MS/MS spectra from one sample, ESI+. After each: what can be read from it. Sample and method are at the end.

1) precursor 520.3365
[277.1284, 7] [C12H21O7+] [279.1267, 6] [283.0939, 8] [293.1031, 5] [294.0786, 6] [296.1048, 7] [300.1390, 15] [301.1329, 12] [307.1132, 5] [308.0960, 6] [311.0905, 9] [317.0834, 7] [327.2065, 6] [329.0866, 17] [347.1610, 6] [353.2279, 8] [393.1623, 6] [405.1155, 18] [406.1212, 12] [415.2404, 8] [459.2708, 11] [477.1708, 6] [493.2138, 13] [494.2087, 5] [495.2878, 7] [503.3036, 100] [C22H47O12+ loss of NH3] [504.3128, 23] [505.3088, 7]
Annotation: Tentatively undecaethylene glycol, OCCOCCOCCOCCOCCOCCOCCOCCOCCOCCOCCO (C22H46O12, [M+NH4]+). A better scan would help confirm this. Confidence 0.67. Observed at 7.9 min.
Ranked candidates for C22H46O12 [M+NH4]+: undecaethylene glycol, OCCOCCOCCOCCOCCOCCOCCOCCOCCOCCOCCO (0.67); none of these (0.33)

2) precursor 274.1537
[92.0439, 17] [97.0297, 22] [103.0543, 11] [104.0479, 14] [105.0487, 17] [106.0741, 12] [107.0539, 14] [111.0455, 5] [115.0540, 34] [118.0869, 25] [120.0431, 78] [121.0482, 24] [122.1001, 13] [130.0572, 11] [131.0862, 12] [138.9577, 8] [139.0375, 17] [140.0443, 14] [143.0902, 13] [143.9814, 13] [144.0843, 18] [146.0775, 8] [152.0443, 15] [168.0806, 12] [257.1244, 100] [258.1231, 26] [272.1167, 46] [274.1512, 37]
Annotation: Losses from the precursor: NH3 to 257.1244. By mass alone: 118.0869 C5H12NO2+, 97.0297 C5H5O2+. Observed at 8.1 min.

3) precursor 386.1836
[91.0571, 2] [98.0511, 2] [105.0390, 3] [107.0807, 2] [C3H11N2O2+] [111.0759, 2] [120.0419, 12] [122.0731, 10] [123.0750, 8] [C3H11N2O3+] [125.0691, 2] [132.0419, 7] [141.0944, 2] [148.1154, 2] [249.1345, 3] [274.0895, 2] [C12H12N5O3+ loss of C7H12O] [302.0750, 2] [305.1167, 2] [321.1167, 2] [324.1891, 2] [342.1955, 7] [348.1447, 2] [352.1460, 3] [358.2393, 2] [360.1870, 2] [367.1066, 2] [368.1597, 14] [369.1631, 2] [384.1380, 3] [386.1831, 100] [precursor]
Annotation: Ion formula probably C19H24N5O4+. A better scan would help confirm this. Confidence 0.77. Observed at 8.1 min.

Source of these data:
Sample origin: Bacteria (unidentified marine isolate)
Mass spectrometer: micrOTOF-Q II
Preparation in this study: Cultures in A1 liquid medium extracted with ethyl acetate; reverse phase C18 LC-MS on micrOTOF-Q II, electrospray positive mode.
This injection: medium: A1 liquid medium; insecticidal activity class: B; material: bacterial culture extract; extract: ethyl acetate; method: C18 reverse phase, ESI positive, micrOTOF-Q II
Data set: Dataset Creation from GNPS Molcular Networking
